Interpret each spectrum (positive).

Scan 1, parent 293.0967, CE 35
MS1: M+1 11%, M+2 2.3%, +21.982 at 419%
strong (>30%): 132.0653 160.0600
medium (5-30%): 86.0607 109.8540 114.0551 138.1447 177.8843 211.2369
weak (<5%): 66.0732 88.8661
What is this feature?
[M+H]+ of C10H16N2O8; probably EDTA, O=C(O)CN(CCN(CC(=O)O)CC(=O)O)CC(=O)O or a near isomer. (p = 0.83). tR 13.2 min.
Assigned peaks: 160.0600: C6H10NO4+ loss of C4H7NO4; 132.0653: C5H10NO3+ loss of C5H7NO5; 114.0551: C5H8NO2+ loss of C5H9NO6; 86.0607: C4H8NO+
Candidates for C10H16N2O8 [M+H]+, with the chance of each: 0.46 EDTA, O=C(O)CN(CCN(CC(=O)O)CC(=O)O)CC(=O)O; 0.54 not listed

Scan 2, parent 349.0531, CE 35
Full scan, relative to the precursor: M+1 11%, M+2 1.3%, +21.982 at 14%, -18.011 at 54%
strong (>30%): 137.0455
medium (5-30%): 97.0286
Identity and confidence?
[M+H]+ of C10H13N4O8P; a weak lead is Inosine-5'-monophosphate, O=c1nc[nH]c2c1ncn2C1OC(COP(=O)(O)O)C(O)C1O or something close to it. (p = 0.62). tR 8.9 min.
Assigned peaks: 137.0455: C5H5N4O+; 97.0286: C5H5O2+
Candidates for C10H13N4O8P [M+H]+, with the chance of each: 0.44 Inosine-5'-monophosphate, O=c1nc[nH]c2c1ncn2C1OC(COP(=O)(O)O)C(O)C1O; 0.56 not listed

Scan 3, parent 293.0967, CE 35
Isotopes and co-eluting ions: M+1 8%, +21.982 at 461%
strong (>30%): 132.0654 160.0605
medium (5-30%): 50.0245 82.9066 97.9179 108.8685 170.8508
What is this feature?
[M+H]+ of C10H16N2O8; best candidate, uncertain: EDTA, O=C(O)CN(CCN(CC(=O)O)CC(=O)O)CC(=O)O. (p = 0.62). tR 14.4 min.
Assigned peaks: 160.0605: C6H10NO4+ loss of C4H7NO4; 132.0654: C5H10NO3+ loss of C5H7NO5
Candidates for C10H16N2O8 [M+H]+, with the chance of each: 0.62 EDTA, O=C(O)CN(CCN(CC(=O)O)CC(=O)O)CC(=O)O; 0.38 not listed

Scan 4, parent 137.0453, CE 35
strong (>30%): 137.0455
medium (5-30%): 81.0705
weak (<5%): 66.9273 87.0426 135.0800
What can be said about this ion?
Best ion formula, uncertain: C5H5N4O+. tR 8.8 min.

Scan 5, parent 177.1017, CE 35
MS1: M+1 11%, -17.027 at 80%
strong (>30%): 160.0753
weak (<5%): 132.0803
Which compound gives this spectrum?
Likely formula C10H12N2O ([M+H]+, ion C10H13N2O+). (p = 0.76). tR 11.5 min.
Assigned peaks: 160.0753: C10H10NO+ loss of NH3

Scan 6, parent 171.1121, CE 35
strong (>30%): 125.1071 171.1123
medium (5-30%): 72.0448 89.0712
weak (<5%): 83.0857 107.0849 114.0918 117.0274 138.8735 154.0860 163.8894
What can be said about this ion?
Likely formula C8H14N2O2 ([M+H]+, ion C8H15N2O2+). Class: Carboxylic acids and derivatives. (p = 0.83) The spectrum may be mixed. tR 17.3 min.
Assigned peaks: 171.1123: C8H15N2O2+ precursor; 154.0860: C8H12NO2+ loss of NH3; 125.1071: C7H13N2+ loss of CH2O2; 114.0918: C6H12NO+ loss of C2H3NO; 89.0712: C3H9N2O+ loss of C5H6O; 83.0857: C6H11+ loss of C2H4N2O2; 72.0448: C3H6NO+ loss of C5H9NO

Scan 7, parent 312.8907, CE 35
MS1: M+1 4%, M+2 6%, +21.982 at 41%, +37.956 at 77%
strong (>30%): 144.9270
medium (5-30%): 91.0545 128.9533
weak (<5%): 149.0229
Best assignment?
Reads as inorganic or metal-containing ion. (p = 0.80). tR 16.9 min.

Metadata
Source: Mus musculus
Mass spectrometer: Thermo Q Exactive Orbitrap
Preparation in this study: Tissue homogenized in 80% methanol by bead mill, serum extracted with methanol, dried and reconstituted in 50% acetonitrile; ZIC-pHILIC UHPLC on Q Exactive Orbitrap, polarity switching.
Time: embryonic day 12
Treatment: 13C-glucose infusion of dam for 3 hours
Material: maternal serum
Health: normal pregnancy (euglycemic)
Genotype: wild type dam
Data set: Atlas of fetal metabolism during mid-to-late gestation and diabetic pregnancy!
